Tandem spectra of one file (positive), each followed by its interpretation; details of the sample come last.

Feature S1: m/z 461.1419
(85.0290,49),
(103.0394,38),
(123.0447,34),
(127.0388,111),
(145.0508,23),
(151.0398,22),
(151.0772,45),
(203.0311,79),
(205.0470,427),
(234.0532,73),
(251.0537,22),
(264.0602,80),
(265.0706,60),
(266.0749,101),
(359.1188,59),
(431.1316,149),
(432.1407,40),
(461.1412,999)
Neutral losses: CH2O to 431.1316. Ion C21H26NaO10+, likely [M+Na]+ of C21H26O10; structure open. Retention time: 1.9 min.
Ranked candidates for C21H26O10 [M+Na]+: COc1cc(C(O)C(CO)Oc2c(OC)cc(C(=O)C(O)CO)cc2OC)ccc1O (in silico) (0.11); something else (0.89)

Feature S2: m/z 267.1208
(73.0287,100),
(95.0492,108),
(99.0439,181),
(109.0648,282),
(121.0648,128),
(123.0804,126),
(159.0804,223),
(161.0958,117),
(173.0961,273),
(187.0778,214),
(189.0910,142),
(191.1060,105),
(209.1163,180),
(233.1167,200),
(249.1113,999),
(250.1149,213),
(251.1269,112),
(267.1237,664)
Neutral losses: H2O to 249.1113. Best ion formula, uncertain: C14H19O5+. Retention time: 2.0 min.

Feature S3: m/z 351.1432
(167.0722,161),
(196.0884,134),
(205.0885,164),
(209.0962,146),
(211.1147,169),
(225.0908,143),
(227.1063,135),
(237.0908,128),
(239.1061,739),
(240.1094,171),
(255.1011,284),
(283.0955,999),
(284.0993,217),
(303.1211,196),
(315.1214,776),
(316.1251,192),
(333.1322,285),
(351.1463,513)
Neutral losses: H2O to 333.1322, 2 H2O to 315.1214. No formula scored well. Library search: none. Retention time: 2.0 min.

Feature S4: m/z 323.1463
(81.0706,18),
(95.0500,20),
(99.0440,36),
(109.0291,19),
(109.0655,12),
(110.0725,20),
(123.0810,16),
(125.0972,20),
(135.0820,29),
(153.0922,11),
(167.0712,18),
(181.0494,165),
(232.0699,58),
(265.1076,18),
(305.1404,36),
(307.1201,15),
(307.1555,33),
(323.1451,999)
Fragments: 181.0494 C9H9O4+, 125.0972 C8H13O+, 99.0440 C5H7O2+, 95.0500 C6H7O+. Best ion formula, uncertain: C15H24NaO6+. Retention time: 2.0 min.

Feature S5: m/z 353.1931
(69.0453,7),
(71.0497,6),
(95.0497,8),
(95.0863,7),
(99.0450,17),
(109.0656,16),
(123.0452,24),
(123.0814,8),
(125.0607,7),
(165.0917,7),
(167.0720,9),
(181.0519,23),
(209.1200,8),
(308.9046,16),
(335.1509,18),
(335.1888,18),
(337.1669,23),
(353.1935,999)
Best ion formula, uncertain: C17H30NaO6+. A better scan would help confirm this. Retention time: 2.1 min.

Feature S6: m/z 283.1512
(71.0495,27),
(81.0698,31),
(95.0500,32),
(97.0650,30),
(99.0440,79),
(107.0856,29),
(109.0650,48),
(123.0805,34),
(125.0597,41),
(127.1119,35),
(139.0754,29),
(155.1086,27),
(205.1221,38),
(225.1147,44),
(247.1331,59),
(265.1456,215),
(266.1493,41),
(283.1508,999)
Low-mass fragments fit 107.0856 C8H11+, 81.0698 C6H9+. No formula scored well. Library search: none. Retention time: 2.1 min.

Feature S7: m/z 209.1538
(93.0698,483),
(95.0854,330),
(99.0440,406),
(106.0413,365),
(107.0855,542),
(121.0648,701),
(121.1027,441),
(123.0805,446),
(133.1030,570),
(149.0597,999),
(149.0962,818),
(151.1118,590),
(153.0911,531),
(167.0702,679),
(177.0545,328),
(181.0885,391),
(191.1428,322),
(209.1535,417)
Neutral losses: H2O to 191.1428, C4H8 to 153.0911. The ion is C13H21O2+. Retention time: 2.1 min.

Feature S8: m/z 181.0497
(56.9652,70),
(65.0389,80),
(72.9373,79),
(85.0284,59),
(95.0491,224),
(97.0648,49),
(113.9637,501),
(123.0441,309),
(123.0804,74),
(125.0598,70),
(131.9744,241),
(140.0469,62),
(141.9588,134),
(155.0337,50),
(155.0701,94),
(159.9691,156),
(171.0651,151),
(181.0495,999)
Neutral losses: C3H2O3 to 95.0491. The ion is C9H9O4+. May be an in-source fragment. Retention time: 2.2 min.

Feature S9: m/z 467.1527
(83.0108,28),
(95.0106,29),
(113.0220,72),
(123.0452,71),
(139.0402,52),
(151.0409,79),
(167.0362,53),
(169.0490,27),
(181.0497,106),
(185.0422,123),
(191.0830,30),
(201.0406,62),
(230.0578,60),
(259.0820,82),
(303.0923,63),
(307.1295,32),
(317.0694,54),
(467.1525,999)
Low-mass fragments fit 123.0452 C7H7O2+. No formula scored well. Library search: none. Retention time: 2.2 min.

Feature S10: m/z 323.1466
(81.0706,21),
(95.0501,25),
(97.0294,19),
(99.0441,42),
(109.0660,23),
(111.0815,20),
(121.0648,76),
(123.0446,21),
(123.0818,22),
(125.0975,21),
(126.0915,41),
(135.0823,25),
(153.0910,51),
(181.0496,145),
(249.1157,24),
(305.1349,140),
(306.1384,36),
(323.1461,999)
Neutral losses: H2O to 305.1349. Best ion formula, uncertain: C15H24NaO6+. A better scan would help confirm this. Retention time: 2.3 min.

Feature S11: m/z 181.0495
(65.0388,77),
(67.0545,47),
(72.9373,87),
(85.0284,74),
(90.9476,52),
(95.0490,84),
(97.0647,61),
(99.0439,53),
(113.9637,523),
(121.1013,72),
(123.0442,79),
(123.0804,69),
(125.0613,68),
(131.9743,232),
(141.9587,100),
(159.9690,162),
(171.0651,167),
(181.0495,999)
Neutral losses: C3H2O3 to 95.0490. Main product ions: 123.0442 C7H7O2+, 99.0439 C5H7O2+, 97.0647 C6H9O+, 95.0490 C6H7O+, 85.0284 C4H5O2+, 65.0388 C5H5+. The ion is C9H9O4+. May be an in-source fragment. Some main peaks are unassigned, so the spectrum may be mixed. Retention time: 2.3 min.

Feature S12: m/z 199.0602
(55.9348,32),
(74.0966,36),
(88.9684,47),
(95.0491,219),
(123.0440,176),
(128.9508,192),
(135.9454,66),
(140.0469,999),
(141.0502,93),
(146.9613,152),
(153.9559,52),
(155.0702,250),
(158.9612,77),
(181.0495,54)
Neutral losses: CO2 to 155.0702. Fragments: 181.0495 C9H9O4+, 155.0702 C8H11O3+, 123.0440 C7H7O2+, 95.0491 C6H7O+. Tentatively Syringic acid, COc1cc(C(=O)O)cc(OC)c1O or a related isomer (C9H10O5, [M+H]+). Retention time: 2.4 min.
Ranked candidates for C9H10O5 [M+H]+: Syringic acid, COc1cc(C(=O)O)cc(OC)c1O (0.42); 3-Hydroxy-4,5-dimethoxybenzoic acid, COc1cc(C(=O)O)cc(O)c1OC (0.18); something else (0.40)

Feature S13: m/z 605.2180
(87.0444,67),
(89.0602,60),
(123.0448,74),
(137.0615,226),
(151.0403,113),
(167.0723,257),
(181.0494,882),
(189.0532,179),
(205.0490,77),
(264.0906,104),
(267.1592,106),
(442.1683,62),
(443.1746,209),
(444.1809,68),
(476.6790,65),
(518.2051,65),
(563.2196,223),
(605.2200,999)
Best ion formula, uncertain: C28H38NaO13+. A better scan would help confirm this. Retention time: 2.4 min.
Ranked candidates for C28H38O13 [M+Na]+: Lyoniresinol 9'-glucoside, COc1cc(C2c3c(cc(OC)c(O)c3OC)CC(CO)C2COC2OC(CO)C(O)C(O)C2O)cc(OC)c1O (0.19); 5,5'-Dimethoxylariciresinol 4-O-glucoside, COc1cc(CC2COC(c3cc(OC)c(OC4OC(CO)C(O)C(O)C4O)c(OC)c3)C2CO)cc(OC)c1O (0.09); Tortoside B (Manglieside E), COc1cc(C2OCC(Cc3cc(OC)c(OC4OC(CO)C(O)C(O)C4O)c(OC)c3)C2CO)cc(OC)c1O (0.05); Lyoniresinol 9-glucoside, COc1cc(C2c3c(cc(OC)c(O)c3OC)CC(COC3OC(CO)C(O)C(O)C3O)C2CO)cc(OC)c1O (0.05); something else (0.62)

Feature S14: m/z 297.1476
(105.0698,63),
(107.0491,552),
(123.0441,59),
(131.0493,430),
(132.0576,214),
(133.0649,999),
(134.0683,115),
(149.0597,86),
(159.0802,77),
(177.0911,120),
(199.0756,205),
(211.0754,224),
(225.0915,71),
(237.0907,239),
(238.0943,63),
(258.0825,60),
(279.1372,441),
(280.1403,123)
Neutral losses: H2O to 279.1372. Ion C19H21O3+, likely [M+H]+ of C19H20O3; structure open. A better scan would help confirm this. Retention time: 2.5 min.
Ranked candidates for C19H20O3 [M+H]+: acerogenin C, O=C1CCCCc2ccc(O)c(c2)Oc2ccc(cc2)CC1 (0.08); Acerogenin L, O=C1CCCCc2ccc(cc2)Oc2cc(ccc2O)CC1 (0.05); something else (0.87)

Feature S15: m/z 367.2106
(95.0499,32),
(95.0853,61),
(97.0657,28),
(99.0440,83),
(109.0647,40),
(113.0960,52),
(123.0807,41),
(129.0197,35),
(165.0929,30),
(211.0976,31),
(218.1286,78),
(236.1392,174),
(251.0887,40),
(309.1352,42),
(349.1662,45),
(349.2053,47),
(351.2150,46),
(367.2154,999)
Low-mass fragments fit 97.0657 C6H9O+, 95.0853 C7H11+, 95.0499 C6H7O+. No formula scored well. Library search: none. Retention time: 2.5 min.

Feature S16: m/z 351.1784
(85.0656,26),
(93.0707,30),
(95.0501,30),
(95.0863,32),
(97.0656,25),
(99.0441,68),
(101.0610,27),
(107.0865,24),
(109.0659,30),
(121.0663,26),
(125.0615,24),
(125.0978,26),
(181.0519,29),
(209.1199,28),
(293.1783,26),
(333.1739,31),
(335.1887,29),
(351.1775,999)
Best ion formula, uncertain: C17H28NaO6+. A better scan would help confirm this. Retention time: 2.6 min.

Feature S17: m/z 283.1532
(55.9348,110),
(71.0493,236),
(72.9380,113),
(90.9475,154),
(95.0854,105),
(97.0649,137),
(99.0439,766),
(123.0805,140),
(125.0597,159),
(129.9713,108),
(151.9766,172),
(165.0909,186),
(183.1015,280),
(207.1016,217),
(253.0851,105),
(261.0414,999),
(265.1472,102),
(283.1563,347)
Best ion formula, uncertain: C15H23O5+. Another ion of the same compound would help confirm this. Retention time: 2.6 min.

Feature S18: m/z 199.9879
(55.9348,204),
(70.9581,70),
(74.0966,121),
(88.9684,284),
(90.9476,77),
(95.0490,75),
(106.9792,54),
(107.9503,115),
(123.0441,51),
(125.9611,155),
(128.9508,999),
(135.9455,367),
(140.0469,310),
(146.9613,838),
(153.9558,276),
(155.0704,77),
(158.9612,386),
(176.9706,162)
Reads as inorganic or metal-containing ion. Retention time: 2.7 min.

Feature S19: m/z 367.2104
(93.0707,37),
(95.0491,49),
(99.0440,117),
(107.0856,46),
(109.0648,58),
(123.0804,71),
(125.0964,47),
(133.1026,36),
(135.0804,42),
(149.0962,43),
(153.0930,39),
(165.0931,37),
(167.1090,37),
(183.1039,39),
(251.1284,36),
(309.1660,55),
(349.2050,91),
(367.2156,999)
Low-mass fragments fit 107.0856 C8H11+, 93.0707 C7H9+. No formula scored well. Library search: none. Retention time: 2.7 min.

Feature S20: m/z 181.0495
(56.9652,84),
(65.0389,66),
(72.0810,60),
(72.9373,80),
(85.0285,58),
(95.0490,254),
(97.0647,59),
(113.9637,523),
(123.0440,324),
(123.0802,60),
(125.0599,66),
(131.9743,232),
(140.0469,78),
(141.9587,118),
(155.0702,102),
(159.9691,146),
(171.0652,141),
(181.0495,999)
Neutral losses: C3H2O3 to 95.0490. The ion is C9H9O4+. Retention time: 2.7 min.

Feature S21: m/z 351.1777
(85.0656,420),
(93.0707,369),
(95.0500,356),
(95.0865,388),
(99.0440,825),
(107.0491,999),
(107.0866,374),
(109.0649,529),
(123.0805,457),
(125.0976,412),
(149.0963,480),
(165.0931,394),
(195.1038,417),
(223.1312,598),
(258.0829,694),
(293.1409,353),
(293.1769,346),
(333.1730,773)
Low-mass fragments fit 107.0866 C8H11+, 95.0865 C7H11+, 95.0500 C6H7O+, 93.0707 C7H9+, 85.0656 C5H9O+. No formula scored well. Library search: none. Retention time: 2.8 min.

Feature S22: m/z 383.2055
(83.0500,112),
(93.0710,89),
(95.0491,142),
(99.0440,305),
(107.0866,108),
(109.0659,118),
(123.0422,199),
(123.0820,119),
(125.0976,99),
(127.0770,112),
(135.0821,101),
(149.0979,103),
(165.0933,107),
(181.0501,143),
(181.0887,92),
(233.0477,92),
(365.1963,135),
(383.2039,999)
Neutral losses: H2O to 365.1963. Best ion formula, uncertain: C20H31O7+. A better scan would help confirm this. Retention time: 2.8 min.

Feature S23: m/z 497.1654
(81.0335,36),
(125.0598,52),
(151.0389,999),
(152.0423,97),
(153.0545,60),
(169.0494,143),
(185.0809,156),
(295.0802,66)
Tentatively COc1cc(C(=O)OCC2OC(Oc3cc(OC)c(OC)c(OC)c3)C(O)C(O)C2O)ccc1O or a related isomer (C23H28O12, [M+H]+). Retention time: 2.9 min.
Ranked candidates for C23H28O12 [M+H]+: COc1cc(C(=O)OCC2OC(Oc3cc(OC)c(OC)c(OC)c3)C(O)C(O)C2O)ccc1O (0.42); something else (0.58)

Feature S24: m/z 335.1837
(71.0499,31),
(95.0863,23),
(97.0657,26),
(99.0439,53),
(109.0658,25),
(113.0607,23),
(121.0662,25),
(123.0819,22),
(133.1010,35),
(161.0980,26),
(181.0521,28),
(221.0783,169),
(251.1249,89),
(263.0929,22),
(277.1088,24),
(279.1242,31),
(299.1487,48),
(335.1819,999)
Ion C17H28NaO5+, likely [M+Na]+ of C17H28O5; structure open. Retention time: 2.9 min.

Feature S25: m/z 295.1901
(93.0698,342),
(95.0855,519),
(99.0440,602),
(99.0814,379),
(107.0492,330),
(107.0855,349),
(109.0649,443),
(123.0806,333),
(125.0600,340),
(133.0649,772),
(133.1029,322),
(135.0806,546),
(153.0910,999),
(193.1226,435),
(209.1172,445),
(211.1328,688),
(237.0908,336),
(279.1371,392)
Ion C17H27O4+, likely [M+H]+ of C17H26O4; structure open. Retention time: 2.9 min.

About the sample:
Organism: Homo sapiens
Instrument: Q Exactive
Preparation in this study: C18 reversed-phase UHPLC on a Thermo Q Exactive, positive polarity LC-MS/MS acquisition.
Material: feces
Method: C18 RP-UHPLC, positive mode, Q Exactive
Data set: ONR HumanStudy
Tags: Sleep
